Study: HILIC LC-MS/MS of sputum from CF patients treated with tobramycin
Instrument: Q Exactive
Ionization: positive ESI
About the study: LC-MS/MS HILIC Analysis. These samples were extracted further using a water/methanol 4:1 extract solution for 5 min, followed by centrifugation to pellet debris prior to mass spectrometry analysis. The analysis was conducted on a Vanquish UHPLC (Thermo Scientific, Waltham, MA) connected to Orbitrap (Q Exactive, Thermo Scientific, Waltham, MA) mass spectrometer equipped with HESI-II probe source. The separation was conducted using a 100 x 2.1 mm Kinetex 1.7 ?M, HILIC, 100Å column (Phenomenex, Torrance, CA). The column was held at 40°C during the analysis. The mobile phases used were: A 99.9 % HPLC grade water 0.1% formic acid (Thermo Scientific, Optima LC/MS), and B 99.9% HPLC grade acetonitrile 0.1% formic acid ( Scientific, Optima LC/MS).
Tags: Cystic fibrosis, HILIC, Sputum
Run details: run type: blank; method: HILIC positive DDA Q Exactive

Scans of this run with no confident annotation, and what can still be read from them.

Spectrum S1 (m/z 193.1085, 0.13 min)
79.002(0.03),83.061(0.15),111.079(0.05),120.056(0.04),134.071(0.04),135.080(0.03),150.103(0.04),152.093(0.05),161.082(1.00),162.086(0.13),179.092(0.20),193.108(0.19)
C9H13N4O+; most likely C9H12N4O as [M+H]+. No structure assigned.
Peaks:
- 193.108 C9H13N4O+ (precursor)
- 179.092 C8H11N4O+ (CH2 lost)
- 161.082 C8H9N4+ (CH4O lost)
- 120.056 C6H6N3+ (C3H7NO lost)
- 83.061 C4H7N2+

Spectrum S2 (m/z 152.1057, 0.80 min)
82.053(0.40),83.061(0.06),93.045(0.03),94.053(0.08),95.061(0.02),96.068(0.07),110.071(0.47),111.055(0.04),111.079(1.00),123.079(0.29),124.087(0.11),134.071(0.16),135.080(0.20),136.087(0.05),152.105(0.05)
Neutral losses: NH3 to 135.080. Low-mass fragments fit 124.087 C6H10N3+, 110.071 C5H8N3+, 83.061 C4H7N2+.

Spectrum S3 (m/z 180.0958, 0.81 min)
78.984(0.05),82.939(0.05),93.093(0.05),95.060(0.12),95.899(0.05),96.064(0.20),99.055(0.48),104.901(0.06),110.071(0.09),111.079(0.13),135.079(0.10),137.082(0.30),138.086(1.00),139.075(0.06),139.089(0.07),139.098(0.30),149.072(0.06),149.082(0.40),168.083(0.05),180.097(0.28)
Ion formula probably C8H11N4O+. The selected precursor is its M+1 isotope peak.

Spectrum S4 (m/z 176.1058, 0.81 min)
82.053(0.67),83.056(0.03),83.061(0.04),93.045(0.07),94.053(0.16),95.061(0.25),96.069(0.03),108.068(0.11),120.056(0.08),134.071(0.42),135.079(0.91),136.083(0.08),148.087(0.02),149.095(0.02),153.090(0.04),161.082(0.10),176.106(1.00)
Low-mass fragments fit 161.082 C8H9N4+, 134.071 C7H8N3+, 120.056 C6H6N3+.

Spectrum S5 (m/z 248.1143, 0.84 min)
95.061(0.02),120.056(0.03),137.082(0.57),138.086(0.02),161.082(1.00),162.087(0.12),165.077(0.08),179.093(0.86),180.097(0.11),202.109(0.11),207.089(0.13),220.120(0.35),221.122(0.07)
Ion formula probably C11H14N5O2+.
Peaks:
- 220.120 C10H14N5O+ (CO lost)
- 207.089 C9H11N4O2+ (C2H3N lost)
- 202.109 C10H12N5+ (CH2O2 lost)
- 179.093 C8H11N4O+ (C3H3NO lost)
- 165.077 C7H9N4O+ (C4H5NO lost)
- 161.082 C8H9N4+ (C3H5NO2 lost)
- 137.082 C6H9N4+

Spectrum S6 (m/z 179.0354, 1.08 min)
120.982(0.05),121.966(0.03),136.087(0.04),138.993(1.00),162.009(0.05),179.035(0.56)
Likely iron adduct ion: FeC3H13N3O2+.

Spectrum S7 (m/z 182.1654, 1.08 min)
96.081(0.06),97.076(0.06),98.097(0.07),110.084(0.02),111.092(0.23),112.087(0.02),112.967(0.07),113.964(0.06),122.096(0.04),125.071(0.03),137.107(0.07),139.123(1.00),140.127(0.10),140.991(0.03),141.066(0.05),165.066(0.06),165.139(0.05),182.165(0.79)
C10H20N3+; most likely C10H19N3 as [M+H]+. No structure assigned.
Peaks:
- 182.165 C10H20N3+ (precursor)
- 165.139 C10H17N2+ (NH3 lost)
- 139.123 C8H15N2+ (C2H5N lost)
- 137.107 C8H13N2+ (C2H7N lost)
- 111.092 C6H11N2+ (C4H9N lost)
- 98.097 C6H12N+ (C4H8N2 lost)
- 97.076 C5H9N2+ (C5H11N lost)
- 96.081 C6H10N+ (C4H10N2 lost)

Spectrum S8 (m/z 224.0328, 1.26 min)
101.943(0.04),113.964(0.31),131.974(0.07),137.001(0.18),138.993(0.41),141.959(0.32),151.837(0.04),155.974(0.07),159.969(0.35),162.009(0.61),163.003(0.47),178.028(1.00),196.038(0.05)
Likely iron adduct ion: FeC4H14N3O4+.
